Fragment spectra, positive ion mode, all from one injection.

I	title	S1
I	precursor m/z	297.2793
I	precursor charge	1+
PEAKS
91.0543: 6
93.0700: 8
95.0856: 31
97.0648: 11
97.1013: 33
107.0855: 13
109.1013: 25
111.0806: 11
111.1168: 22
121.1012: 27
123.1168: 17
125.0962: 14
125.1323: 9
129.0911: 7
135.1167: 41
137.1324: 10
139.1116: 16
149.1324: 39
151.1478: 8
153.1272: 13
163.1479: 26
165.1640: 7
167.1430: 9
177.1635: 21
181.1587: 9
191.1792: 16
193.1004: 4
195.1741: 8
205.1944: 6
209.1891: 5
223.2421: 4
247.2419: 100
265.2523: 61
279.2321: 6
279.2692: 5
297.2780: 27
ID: C19H37O2+; most likely C19H36O2 as [M+H]+. No structure assigned. Estimated probability 0.97. RT 24.7 min.
Fragment ions: 297.2780 = C19H37O2+ (precursor); 279.2692 = C19H35O+ loss of H2O; 265.2523 = C18H33O+ loss of CH4O; 247.2419 = C18H31+ loss of CH6O2; 209.1891 = C14H25O+ loss of C5H12O; 195.1741 = C13H23O+ loss of C6H14O; 181.1587 = C12H21O+ loss of C7H16O; 167.1430 = C11H19O+ loss of C8H18O; 165.1640 = C12H21+ loss of C7H16O2; 163.1479 = C12H19+ loss of C7H18O2; 153.1272 = C10H17O+ loss of C9H20O; 151.1478 = C11H19+ loss of C8H18O2; 149.1324 = C11H17+ loss of C8H20O2; 139.1116 = C9H15O+ loss of C10H22O; 137.1324 = C10H17+ loss of C9H20O2; 135.1167 = C10H15+ loss of C9H22O2; 129.0911 = C7H13O2+ loss of C12H24; 125.1323 = C9H17+ loss of C10H20O2; 125.0962 = C8H13O+ loss of C11H24O; 123.1168 = C9H15+ loss of C10H22O2; 121.1012 = C9H13+ loss of C10H24O2; 111.1168 = C8H15+ loss of C11H22O2; 111.0806 = C7H11O+ loss of C12H26O; 109.1013 = C8H13+ loss of C11H24O2; 107.0855 = C8H11+ loss of C11H26O2; 97.1013 = C7H13+; 97.0648 = C6H9O+; 95.0856 = C7H11+; 93.0700 = C7H9+; 91.0543 = C7H7+

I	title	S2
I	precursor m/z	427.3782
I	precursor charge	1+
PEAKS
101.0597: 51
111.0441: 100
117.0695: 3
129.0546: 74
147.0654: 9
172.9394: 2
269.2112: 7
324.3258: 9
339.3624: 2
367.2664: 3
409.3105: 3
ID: C26H51O4+; most likely C26H50O4 as [M+H]+. No structure assigned. Class: Fatty Acyls. Estimated probability 0.99. RT 24.7 min.
Fragment ions: 269.2112 = C16H29O3+ loss of C10H22O; 147.0654 = C6H11O4+; 129.0546 = C6H9O3+; 111.0441 = C6H7O2+; 101.0597 = C5H9O2+
Possible structures for C26H50O4 [M+H]+ (probability): bis(8-methylnonyl) hexanedioate, CC(C)CCCCCCCOC(=O)CCCCC(=O)OCCCCCCCC(C)C (21%); didecyl hexanedioate, CCCCCCCCCCOC(=O)CCCCC(=O)OCCCCCCCCCC (8%); bis(5-methyl-2-propan-2-ylhexyl) hexanedioate, CC(C)CCC(COC(=O)CCCCC(=O)OCC(CCC(C)C)C(C)C)C(C)C (3%); not listed (68%)

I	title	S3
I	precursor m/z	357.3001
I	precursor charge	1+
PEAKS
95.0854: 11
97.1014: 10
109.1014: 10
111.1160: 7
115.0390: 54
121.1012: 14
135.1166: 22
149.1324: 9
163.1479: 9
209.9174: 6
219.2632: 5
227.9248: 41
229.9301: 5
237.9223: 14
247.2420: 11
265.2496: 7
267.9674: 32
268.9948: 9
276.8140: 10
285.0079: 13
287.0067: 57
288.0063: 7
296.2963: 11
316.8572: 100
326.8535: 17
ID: C21H41O4+; most likely C21H40O4 as [M+H]+. No structure assigned. RT 24.5 min.

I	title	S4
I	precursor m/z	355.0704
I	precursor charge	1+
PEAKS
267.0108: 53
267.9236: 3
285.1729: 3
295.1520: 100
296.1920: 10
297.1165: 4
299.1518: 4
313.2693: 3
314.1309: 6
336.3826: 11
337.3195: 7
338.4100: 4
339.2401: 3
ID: Likely siloxane background ion. This scan alone may not settle the call. Estimated probability 0.93. RT 24.0 min.

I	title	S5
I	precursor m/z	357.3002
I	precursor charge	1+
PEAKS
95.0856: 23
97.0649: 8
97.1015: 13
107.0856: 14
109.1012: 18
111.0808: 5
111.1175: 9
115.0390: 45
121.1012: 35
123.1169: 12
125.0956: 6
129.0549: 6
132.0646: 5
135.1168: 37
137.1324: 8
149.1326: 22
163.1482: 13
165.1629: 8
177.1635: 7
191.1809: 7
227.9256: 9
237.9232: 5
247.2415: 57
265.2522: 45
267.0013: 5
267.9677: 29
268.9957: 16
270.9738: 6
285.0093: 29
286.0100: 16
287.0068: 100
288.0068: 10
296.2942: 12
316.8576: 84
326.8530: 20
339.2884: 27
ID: Ion formula C21H41O4+; adduct and structure open. Class: Glycerolipids. Estimated probability 1.00. RT 23.5 min.
Fragment ions: 339.2884 = C21H39O3+ loss of H2O; 265.2522 = C18H33O+ loss of C3H8O3; 247.2415 = C18H31+ loss of C3H10O4; 177.1635 = C13H21+ loss of C8H20O4; 165.1629 = C12H21+ loss of C9H20O4; 163.1482 = C12H19+ loss of C9H22O4; 149.1326 = C11H17+; 137.1324 = C10H17+; 135.1168 = C10H15+; 129.0549 = C6H9O3+; 125.0956 = C8H13O+; 123.1169 = C9H15+; 121.1012 = C9H13+; 115.0390 = C5H7O3+; 111.1175 = C8H15+; 111.0808 = C7H11O+; 109.1012 = C8H13+; 107.0856 = C8H11+; 97.1015 = C7H13+; 97.0649 = C6H9O+; 95.0856 = C7H11+

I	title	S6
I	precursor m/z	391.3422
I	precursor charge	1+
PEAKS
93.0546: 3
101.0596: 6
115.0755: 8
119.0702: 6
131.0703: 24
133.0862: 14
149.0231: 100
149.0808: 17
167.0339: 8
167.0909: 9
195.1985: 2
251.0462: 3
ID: C22H47O5+; most likely C22H46O5 as [M+H]+. No structure assigned. RT 24.8 min.

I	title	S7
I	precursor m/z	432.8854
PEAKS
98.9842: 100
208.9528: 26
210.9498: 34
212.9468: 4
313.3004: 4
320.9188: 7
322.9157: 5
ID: Likely inorganic or metal-containing ion. Estimated probability 0.80. RT 24.3 min.

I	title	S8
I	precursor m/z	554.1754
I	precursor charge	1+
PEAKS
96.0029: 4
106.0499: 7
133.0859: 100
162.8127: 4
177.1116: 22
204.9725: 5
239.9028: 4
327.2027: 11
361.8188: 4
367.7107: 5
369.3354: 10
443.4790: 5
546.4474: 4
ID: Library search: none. Formula: undetermined. Fragments with one fitting formula: 133.0859 C6H13O3+, 106.0499 C3H8NO3+. RT 23.6 min.

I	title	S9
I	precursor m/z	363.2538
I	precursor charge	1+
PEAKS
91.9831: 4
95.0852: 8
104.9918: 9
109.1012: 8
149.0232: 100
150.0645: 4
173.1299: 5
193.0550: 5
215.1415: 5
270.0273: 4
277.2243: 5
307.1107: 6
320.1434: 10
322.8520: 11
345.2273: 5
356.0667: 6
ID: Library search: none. Ranked ion formulas (unconfirmed): C22H35O4+ 0.16. Fragments with one fitting formula: 109.1012 C8H13+, 95.0852 C7H11+. RT 24.2 min.

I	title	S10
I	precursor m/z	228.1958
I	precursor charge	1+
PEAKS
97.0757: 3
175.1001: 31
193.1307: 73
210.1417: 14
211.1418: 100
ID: Ion formula C13H26NO2+; adduct and structure open. This scan alone may not settle the call. Much of the strong signal is not assigned to this ion. RT 24.4 min.

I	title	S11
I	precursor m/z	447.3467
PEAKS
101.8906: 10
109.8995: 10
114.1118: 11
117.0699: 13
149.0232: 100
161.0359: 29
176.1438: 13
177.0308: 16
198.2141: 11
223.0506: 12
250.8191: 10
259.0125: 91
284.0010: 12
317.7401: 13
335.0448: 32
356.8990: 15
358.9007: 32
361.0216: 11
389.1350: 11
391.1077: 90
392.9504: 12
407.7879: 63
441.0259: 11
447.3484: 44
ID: [M+H]+ of C28H46O4; a weak lead is Didecyl phthalate, CCCCCCCCCCOC(=O)c1ccccc1C(=O)OCCCCCCCCCC or something close to it. RT 24.3 min.

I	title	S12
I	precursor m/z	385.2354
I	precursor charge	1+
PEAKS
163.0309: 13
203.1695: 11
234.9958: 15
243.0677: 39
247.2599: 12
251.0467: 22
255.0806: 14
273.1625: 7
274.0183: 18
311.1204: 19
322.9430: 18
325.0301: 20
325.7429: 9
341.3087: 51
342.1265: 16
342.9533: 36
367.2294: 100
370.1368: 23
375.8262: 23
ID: Ion formula C22H34NaO4+; adduct and structure open. This scan alone may not settle the call. RT 25.1 min.

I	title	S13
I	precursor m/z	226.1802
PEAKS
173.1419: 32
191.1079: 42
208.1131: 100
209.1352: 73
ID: Best ion formula, uncertain: C13H24NO2+. This scan alone may not settle the call. Much of the strong signal is not assigned to this ion. RT 24.5 min.

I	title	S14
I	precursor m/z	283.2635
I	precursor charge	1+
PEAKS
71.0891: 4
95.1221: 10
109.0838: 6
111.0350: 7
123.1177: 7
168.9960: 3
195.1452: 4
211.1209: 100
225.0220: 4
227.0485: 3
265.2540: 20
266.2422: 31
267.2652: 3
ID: Best ion formula, uncertain: C18H35O2+. Much of the strong signal is not assigned to this ion. RT 24.0 min.

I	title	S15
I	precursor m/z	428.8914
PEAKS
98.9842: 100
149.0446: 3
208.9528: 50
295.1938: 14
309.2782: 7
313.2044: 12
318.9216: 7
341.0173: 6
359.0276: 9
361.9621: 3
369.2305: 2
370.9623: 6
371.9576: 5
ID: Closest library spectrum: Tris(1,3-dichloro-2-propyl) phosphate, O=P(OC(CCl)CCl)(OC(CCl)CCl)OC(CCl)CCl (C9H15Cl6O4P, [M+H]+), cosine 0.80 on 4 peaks; too weak to name it. Formula: undetermined. RT 23.4 min.

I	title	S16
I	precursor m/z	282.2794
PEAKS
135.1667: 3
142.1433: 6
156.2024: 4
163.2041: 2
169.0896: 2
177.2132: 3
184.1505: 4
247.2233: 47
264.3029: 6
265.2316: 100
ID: Best ion formula, uncertain: C18H36NO+. Much of the strong signal is not assigned to this ion. RT 24.1 min.

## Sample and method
Source: Homo sapiens
Mass spectrometer: LTQ Orbitrap Velos
Method: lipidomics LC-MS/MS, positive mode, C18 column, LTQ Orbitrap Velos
Material: cultured lung cells, lipid extract
Strain: Calu-3
Time: 7 h
Extract: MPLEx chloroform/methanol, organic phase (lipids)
Treatment: pandemic H1N1 influenza virus (Cal04)
Study: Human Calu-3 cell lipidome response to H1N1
Tags: omics, lipidomics, H7N9
